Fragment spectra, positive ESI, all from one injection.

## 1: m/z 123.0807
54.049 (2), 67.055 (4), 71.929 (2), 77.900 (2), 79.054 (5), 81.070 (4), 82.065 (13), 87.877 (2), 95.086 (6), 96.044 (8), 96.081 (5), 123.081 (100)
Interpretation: C8H11O+; most likely C8H10O as [M+H]+. No structure assigned. Retention time: 1.4 min.

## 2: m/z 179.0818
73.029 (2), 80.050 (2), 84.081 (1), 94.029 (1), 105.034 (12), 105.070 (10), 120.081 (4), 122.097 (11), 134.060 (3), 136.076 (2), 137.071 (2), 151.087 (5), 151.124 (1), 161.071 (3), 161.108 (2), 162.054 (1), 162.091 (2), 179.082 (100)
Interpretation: Ion formula probably C9H11N2O2+. Retention time: 1.4 min.
Assigned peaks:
- 73.029 C3H5O2+ loss of C6H6N2
- 80.050 C5H6N+ loss of C4H5NO2
- 94.029 C5H4NO+ loss of C4H7NO
- 105.034 C7H5O+ loss of C2H6N2O
- 105.070 C8H9+ loss of CH2N2O2
- 120.081 C8H10N+ loss of CHNO2
- 134.060 C8H8NO+ loss of CH3NO
- 136.076 C8H10NO+ loss of HNCO
- 137.071 C7H9N2O+ loss of C2H2O
- 151.087 C8H11N2O+ loss of CO
- 161.071 C9H9N2O+ loss of H2O
- 179.082 C9H11N2O2+ precursor

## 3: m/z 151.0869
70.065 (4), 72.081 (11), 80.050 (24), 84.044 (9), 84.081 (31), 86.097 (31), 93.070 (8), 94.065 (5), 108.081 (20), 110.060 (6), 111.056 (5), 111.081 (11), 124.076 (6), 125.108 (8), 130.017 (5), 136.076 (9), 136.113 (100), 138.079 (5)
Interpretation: Ion formula probably C8H11N2O+. Some main peaks are unassigned, so the spectrum may be mixed. Retention time: 1.4 min.

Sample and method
Organism or sample type: Homo sapiens
MS platform: Q Exactive
Preparation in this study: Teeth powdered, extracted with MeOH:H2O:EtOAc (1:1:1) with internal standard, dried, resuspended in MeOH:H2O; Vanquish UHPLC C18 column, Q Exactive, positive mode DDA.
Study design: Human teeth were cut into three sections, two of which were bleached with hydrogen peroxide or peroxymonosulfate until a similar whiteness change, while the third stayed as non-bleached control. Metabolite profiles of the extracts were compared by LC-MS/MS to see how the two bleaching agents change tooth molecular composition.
Material: tooth crown (enamel and dentin)
Method: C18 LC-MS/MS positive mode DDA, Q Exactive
Treatment: hydrogen peroxide bleaching
Project: phase 3 300 human teeth samples
Keywords: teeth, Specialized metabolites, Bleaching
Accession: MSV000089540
